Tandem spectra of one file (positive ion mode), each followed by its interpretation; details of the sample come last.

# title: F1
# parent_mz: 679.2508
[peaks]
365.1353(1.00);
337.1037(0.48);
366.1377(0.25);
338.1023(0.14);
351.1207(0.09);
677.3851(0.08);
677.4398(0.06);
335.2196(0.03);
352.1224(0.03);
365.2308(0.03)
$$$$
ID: Tentatively 2-(2-benzoyloxyethoxy)ethyl 4-methylbenzoate, Cc1ccc(C(=O)OCCOCCOC(=O)c2ccccc2)cc1 (C19H20O5, [2M+Na]+). Likely class: Benzene and substituted derivatives. This ion alone may not settle the call. Observed at 383 s.

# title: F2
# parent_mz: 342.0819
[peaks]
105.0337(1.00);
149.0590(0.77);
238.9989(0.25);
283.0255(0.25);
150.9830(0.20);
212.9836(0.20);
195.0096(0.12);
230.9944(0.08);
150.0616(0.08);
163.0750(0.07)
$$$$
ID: Likely calcium adduct ion: CaC17H19N2OCl+. Observed at 359 s.

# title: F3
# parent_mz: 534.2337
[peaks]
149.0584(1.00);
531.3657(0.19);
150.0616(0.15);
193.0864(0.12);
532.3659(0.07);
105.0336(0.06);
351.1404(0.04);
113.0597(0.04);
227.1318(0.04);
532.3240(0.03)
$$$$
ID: C27H36NO10+; most likely C27H32O10 as [M+NH4]+. No structure assigned. A better scan would help confirm this. Observed at 388 s.
Peak assignments: 105.0336 = C7H5O+ | 149.0584 = C9H9O2+ | 193.0864 = C11H13O3+ | 351.1404 = C18H23O7+
Candidates for C27H32O10 [M+NH4]+, with the chance of each: O=C(CCCC(=O)OCCOCCOC(=O)c1ccccc1)OCCOCCOC(=O)c1ccccc1 (in silico): 0.13 | CC(CC(=O)OCCOCCOC(=O)c1ccccc1)C(=O)OCCOCCOC(=O)c1ccccc1 (in silico): 0.03 | something else: 0.84

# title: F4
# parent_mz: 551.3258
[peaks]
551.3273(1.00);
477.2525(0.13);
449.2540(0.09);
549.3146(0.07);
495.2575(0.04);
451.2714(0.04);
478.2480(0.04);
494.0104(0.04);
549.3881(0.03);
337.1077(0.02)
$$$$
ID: Best ion formula, uncertain: C33H44FN2O4+. A better scan would help confirm this. Observed at 504 s.
Peak assignments: 449.2540 = C29H34FO3+ | 477.2525 = C29H34FN2O3+ (C4H10O lost) | 551.3273 = C33H44FN2O4+ precursor
Candidates for C33H43FN2O4 [M+H]+, with the chance of each: Cc1nc2c(cc(C3CCC(C)(C)CC3)n2C)c(-c2cc(F)c3c(c2C)CCCO3)c1C(OC(C)(C)C)C(=O)O: 0.27 | something else: 0.73

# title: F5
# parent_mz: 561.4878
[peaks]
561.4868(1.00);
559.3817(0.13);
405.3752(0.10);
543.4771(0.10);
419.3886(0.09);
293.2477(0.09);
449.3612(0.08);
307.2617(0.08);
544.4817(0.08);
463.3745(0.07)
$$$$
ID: Ion formula C36H65O4+; adduct and structure open. Likely class: Fatty Acyls. Observed at 409 s.
Peak assignments: 293.2477 = C19H33O2+ | 307.2617 = C20H35O2+ | 405.3752 = C27H49O2+ | 419.3886 = C28H51O2+ | 449.3612 = C28H49O4+ | 463.3745 = C29H51O4+ (C7H14 lost) | 543.4771 = C36H63O3+ (H2O lost) | 561.4868 = C36H65O4+ precursor

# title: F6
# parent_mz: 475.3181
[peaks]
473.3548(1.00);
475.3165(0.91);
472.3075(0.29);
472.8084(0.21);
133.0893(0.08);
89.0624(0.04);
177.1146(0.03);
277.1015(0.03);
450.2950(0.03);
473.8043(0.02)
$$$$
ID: Best ion formula, uncertain: C27H43N2O5+. The call may need more than this one scan. Much of the strong signal is not assigned to this ion. Observed at 431 s.

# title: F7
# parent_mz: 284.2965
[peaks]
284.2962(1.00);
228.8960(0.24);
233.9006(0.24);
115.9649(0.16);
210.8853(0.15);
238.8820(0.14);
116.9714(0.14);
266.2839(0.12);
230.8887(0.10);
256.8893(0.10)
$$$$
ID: Reads as inorganic or metal-containing ion. Observed at 559 s.

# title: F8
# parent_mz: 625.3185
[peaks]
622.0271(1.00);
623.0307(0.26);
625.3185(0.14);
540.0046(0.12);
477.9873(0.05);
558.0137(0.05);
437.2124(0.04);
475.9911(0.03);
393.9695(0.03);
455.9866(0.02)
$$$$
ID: Best ion formula, uncertain: C30H50NaO12+. A better scan would help confirm this. Much of the strong signal is not assigned to this ion. Observed at 348 s.

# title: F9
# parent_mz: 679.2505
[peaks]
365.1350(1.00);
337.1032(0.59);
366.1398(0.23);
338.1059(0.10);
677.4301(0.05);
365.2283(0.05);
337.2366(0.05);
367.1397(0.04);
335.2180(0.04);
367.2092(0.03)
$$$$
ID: C38H40NaO10+; most likely C19H20O5 as [2M+Na]+. No structure assigned. This ion alone may not settle the call. Observed at 375 s.

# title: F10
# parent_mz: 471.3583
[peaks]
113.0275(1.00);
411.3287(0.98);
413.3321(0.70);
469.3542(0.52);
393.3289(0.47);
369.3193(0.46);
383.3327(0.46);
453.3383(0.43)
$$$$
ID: Best ion formula, uncertain: C29H47N2O3+. A better scan would help confirm this. Observed at 481 s.
Peak assignments: 369.3193 = C26H41O+ | 383.3327 = C27H43O+ (C2H4N2O2 lost) | 393.3289 = C27H41N2+ (C2H6O3 lost) | 411.3287 = C28H43O2+ (CH4N2O lost)

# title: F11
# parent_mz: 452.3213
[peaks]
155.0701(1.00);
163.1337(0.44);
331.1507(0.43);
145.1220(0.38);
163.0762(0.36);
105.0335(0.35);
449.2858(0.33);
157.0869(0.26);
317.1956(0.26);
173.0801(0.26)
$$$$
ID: Tentatively Bis[2-(2-butoxyethoxy)ethyl] hexandioate, CCCCOCCOCCOC(=O)CCCCC(=O)OCCOCCOCCCC (C22H42O8, [M+NH4]+). Observed at 401 s.
Peak assignments: 105.0335 = C7H5O+ | 145.1220 = C8H17O2+ | 155.0701 = C8H11O3+ | 157.0869 = C8H13O3+ | 163.0762 = C10H11O2+ | 163.1337 = C8H19O3+ | 173.0801 = C8H13O4+
Candidates for C22H42O8 [M+NH4]+, with the chance of each: Bis[2-(2-butoxyethoxy)ethyl] hexandioate, CCCCOCCOCCOC(=O)CCCCC(=O)OCCOCCOCCCC: 0.52 | bis[2-[2-(2-methylpropoxy)ethoxy]ethyl] hexanedioate, CC(C)COCCOCCOC(=O)CCCCC(=O)OCCOCCOCC(C)C: 0.07 | bis[2-(2-butoxyethoxy)ethyl] 3-methylpentanedioate, CCCCOCCOCCOC(=O)CC(C)CC(=O)OCCOCCOCCCC: 0.05 | bis[2-(2-butoxyethoxy)ethyl] 2-propylpropanedioate, CCCCOCCOCCOC(=O)C(CCC)C(=O)OCCOCCOCCCC: 0.03 | something else: 0.33

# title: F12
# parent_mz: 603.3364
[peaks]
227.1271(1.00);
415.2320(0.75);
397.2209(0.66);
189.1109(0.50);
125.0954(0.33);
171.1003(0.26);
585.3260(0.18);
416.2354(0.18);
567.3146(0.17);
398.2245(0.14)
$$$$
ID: Best ion formula, uncertain: C30H51O12+. Observed at 348 s.
Peak assignments: 125.0954 = C8H13O+ | 171.1003 = C9H15O3+ | 189.1109 = C9H17O4+ | 227.1271 = C12H19O4+ | 397.2209 = C21H33O7+ | 415.2320 = C21H35O8+ | 567.3146 = C30H47O10+ (2 H2O lost) | 585.3260 = C30H49O11+ (H2O lost)

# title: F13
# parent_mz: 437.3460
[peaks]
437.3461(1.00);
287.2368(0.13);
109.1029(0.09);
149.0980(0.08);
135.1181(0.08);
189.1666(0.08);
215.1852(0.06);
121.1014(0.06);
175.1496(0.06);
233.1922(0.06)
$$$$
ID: Ion formula C30H45O2+; adduct and structure open. A better scan would help confirm this. Observed at 535 s.
Peak assignments: 109.1029 = C8H13+ | 121.1014 = C9H13+ | 135.1181 = C10H15+ | 149.0980 = C10H13O+ | 175.1496 = C13H19+ | 233.1922 = C16H25O+ | 287.2368 = C20H31O+ | 437.3461 = C30H45O2+ precursor
Candidates for C30H44O2 [M+H]+, with the chance of each: CC1CCC2(C)CCC3(C)C(=CC(=O)C4C5(C)C=CC(=O)C(C)(C)C5CCC43C)C2C1C (in silico): 0.05 | CC1(C)CCC2(C)CCC3(C)C(C(=O)C=C4C5(C)C=CC(=O)C(C)(C)C5CCC43C)C2C1: 0.05 | CC1(C)CCC2(C)CCC3(C)C(=CC(=O)C4C5(C)C=CC(=O)C(C)(C)C5CCC43C)C2C1 (in silico): 0.03 | something else: 0.87

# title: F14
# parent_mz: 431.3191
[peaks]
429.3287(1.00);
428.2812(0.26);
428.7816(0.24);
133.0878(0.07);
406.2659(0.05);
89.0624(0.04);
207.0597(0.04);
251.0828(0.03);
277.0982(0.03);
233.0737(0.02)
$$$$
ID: Best ion formula, uncertain: C25H44NaO4+. This ion alone may not settle the call. Much of the strong signal is not assigned to this ion. Observed at 442 s.

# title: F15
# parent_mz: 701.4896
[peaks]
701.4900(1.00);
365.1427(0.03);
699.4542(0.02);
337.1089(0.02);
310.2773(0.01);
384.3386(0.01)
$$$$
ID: Best ion formula, uncertain: C36H70NaO11+. A better scan would help confirm this. Observed at 506 s.

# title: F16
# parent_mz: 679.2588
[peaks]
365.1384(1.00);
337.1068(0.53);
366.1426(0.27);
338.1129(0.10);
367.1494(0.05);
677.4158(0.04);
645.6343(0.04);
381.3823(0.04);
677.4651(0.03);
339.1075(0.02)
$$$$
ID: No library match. Ranked ion formulas (unconfirmed): C33H43O15+ 0.44; C31H44NaO15+ 0.10. Observed at 559 s.

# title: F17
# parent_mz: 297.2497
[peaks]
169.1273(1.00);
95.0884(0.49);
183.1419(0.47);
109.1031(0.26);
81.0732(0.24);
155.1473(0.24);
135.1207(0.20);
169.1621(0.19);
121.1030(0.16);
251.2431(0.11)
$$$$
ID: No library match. No formula scored well. Precursor loses CH2O2 to 251.2431. Observed at 421 s.

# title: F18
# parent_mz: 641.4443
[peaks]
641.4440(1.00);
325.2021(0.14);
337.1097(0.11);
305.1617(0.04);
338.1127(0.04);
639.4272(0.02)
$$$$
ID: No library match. Ranked ion formulas (unconfirmed): C39H61O7+ 0.12. Observed at 512 s.

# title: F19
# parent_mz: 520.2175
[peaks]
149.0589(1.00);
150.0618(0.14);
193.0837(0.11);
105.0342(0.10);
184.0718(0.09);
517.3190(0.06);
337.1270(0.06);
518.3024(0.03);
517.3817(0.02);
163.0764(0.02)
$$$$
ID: C26H34NO10+; most likely C26H30O10 as [M+NH4]+. No structure assigned. Likely class: Benzene and substituted derivatives. A better scan would help confirm this. Observed at 372 s.
Peak assignments: 105.0342 = C7H5O+ | 149.0589 = C9H9O2+ | 337.1270 = C17H21O7+
Candidates for C26H30O10 [M+NH4]+, with the chance of each: O=C(CCC(=O)OCCOCCOC(=O)c1ccccc1)OCCOCCOC(=O)c1ccccc1 (in silico): 0.21 | something else: 0.79

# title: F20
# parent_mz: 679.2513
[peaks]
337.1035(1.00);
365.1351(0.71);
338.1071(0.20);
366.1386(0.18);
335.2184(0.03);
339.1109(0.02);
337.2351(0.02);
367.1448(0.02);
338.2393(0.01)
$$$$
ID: C38H40NaO10+; most likely C19H20O5 as [2M+Na]+. No structure assigned. This ion alone may not settle the call. Observed at 392 s.

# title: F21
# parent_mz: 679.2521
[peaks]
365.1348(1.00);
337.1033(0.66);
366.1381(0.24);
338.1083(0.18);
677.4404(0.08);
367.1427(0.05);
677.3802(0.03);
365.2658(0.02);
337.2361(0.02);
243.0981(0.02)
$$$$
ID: Best ion formula, uncertain: C38H40NaO10+. This ion alone may not settle the call. Observed at 391 s.

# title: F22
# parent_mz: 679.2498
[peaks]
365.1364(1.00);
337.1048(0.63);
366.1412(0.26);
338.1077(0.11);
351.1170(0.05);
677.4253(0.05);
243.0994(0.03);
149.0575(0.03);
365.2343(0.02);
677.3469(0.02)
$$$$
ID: C38H40NaO10+; most likely C19H20O5 as [2M+Na]+. No structure assigned. This ion alone may not settle the call. Observed at 389 s.

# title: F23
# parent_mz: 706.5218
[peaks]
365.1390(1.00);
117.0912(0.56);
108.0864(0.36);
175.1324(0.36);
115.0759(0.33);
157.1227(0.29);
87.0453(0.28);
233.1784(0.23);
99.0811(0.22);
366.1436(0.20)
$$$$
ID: Best ion formula, uncertain: C41H73NO6P+. This ion alone may not settle the call. Observed at 552 s.
Peak assignments: 87.0453 = C4H7O2+ | 99.0811 = C6H11O+ | 115.0759 = C6H11O2+ | 117.0912 = C6H13O2+ | 157.1227 = C9H17O2+ | 175.1324 = C9H19O3+

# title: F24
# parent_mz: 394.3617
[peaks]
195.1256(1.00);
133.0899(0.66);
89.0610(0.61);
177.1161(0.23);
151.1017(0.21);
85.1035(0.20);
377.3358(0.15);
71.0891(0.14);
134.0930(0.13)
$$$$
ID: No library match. No formula scored well. Precursor loses NH3 to 377.3358. Fragments with one fitting formula: 89.0610 C4H9O2+. Commonly read as 89.0610 (polyethylene glycol unit), though other structures fit. Observed at 451 s.

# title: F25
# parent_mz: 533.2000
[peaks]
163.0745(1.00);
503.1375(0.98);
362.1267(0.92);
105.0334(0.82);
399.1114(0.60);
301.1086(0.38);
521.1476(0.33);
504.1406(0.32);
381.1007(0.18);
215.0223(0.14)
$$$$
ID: Best ion formula, uncertain: C26H26FN8O4+. The call may need more than this one scan. Observed at 404 s.
Candidates for C26H25FN8O4 [M+H]+, with the chance of each: C#CCN(Cc1cc2c(=O)[nH]c(C)nc2cc1C)c1ccc(C(=O)NC(CCc2nn[nH]n2)C(=O)O)c(F)c1: 0.50 | something else: 0.50

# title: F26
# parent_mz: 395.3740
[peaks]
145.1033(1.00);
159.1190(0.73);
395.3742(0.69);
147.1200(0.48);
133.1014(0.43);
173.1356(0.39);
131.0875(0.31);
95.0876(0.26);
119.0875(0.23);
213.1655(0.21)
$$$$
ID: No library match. No formula scored well. Fragments with one fitting formula: 95.0876 C7H11+. Observed at 466 s.

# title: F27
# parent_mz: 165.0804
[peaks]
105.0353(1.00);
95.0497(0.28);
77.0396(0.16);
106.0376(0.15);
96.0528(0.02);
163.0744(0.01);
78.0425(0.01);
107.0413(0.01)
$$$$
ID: Best ion formula, uncertain: C10H11O2+. The selected precursor is its M+2 isotope peak. Observed at 406 s.

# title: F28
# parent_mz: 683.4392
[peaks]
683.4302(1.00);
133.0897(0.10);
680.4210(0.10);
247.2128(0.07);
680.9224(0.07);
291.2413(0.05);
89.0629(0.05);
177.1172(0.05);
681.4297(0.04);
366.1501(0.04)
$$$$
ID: Best ion formula, uncertain: C35H64NaO11+. A better scan would help confirm this. Observed at 417 s.

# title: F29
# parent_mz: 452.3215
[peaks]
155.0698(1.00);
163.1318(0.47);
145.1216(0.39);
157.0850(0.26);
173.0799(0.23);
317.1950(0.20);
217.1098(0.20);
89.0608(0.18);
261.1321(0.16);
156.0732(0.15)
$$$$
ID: Tentatively Bis[2-(2-butoxyethoxy)ethyl] hexandioate, CCCCOCCOCCOC(=O)CCCCC(=O)OCCOCCOCCCC (C22H42O8, [M+NH4]+). Observed at 398 s.
Peak assignments: 89.0608 = C4H9O2+ | 145.1216 = C8H17O2+ | 155.0698 = C8H11O3+ | 157.0850 = C8H13O3+ | 163.1318 = C8H19O3+ | 173.0799 = C8H13O4+
Candidates for C22H42O8 [M+NH4]+, with the chance of each: Bis[2-(2-butoxyethoxy)ethyl] hexandioate, CCCCOCCOCCOC(=O)CCCCC(=O)OCCOCCOCCCC: 0.66 | bis[2-[2-(2-methylpropoxy)ethoxy]ethyl] hexanedioate, CC(C)COCCOCCOC(=O)CCCCC(=O)OCCOCCOCC(C)C: 0.05 | something else: 0.29

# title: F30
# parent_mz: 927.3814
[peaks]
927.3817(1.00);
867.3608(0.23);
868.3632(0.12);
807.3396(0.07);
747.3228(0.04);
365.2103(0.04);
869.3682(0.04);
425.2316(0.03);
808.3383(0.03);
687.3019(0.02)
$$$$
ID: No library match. No formula scored well. Precursor loses C2H4O2 to 867.3608, C6H12O6 to 747.3228. Observed at 354 s.

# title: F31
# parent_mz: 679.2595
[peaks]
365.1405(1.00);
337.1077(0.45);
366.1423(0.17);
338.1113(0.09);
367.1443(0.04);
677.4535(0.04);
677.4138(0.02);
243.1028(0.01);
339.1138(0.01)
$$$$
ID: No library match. Ranked ion formulas (unconfirmed): C31H44NaO15+ 0.10. Observed at 519 s.

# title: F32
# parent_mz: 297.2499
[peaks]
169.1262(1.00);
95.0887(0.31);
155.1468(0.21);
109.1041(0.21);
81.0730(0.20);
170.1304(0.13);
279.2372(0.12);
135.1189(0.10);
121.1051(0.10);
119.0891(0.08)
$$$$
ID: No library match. No formula scored well. Precursor loses H2O to 279.2372. Observed at 420 s.

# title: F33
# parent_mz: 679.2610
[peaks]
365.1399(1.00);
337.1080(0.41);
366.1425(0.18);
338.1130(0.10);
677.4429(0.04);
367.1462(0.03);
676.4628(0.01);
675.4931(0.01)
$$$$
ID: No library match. Ranked ion formulas (unconfirmed): C33H43O15+ 0.36. Observed at 517 s.

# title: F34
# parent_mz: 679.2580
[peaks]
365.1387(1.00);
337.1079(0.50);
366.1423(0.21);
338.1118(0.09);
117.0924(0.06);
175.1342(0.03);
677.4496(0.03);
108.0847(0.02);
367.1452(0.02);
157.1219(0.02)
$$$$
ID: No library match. Ranked ion formulas (unconfirmed): C33H43O15+ 0.35; C26H48O18P+ 0.19; C31H44NaO15+ 0.14. Observed at 537 s.

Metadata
Sample origin: Homo sapiens
Mass spectrometer: maXis
Preparation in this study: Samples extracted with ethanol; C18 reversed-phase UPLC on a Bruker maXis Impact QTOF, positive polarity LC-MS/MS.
Run details: material: skin swab; clinical group: healthy late preterm infant; method: C18 RP-UPLC maXis Impact positive mode
